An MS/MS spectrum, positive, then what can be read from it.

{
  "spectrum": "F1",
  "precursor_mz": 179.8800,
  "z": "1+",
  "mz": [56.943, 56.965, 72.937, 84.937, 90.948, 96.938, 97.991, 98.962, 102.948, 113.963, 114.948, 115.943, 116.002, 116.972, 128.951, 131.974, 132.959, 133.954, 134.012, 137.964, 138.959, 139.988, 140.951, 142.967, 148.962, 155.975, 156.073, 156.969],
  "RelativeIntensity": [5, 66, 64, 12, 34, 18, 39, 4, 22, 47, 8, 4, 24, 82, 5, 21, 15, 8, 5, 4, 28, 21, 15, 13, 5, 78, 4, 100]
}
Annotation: Reads as inorganic or metal-containing ion. Confidence 0.80. Elutes at 733 s.

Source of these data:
Organism or sample type: Mus musculus
Mass spectrometer: Q Exactive
This injection: material: ovary; sex: female; method: C18 reverse phase, positive ESI, Q Exactive; extract: methanol-water (1:1)
Study: ABX 3D Mouse Plates 17-21
Repository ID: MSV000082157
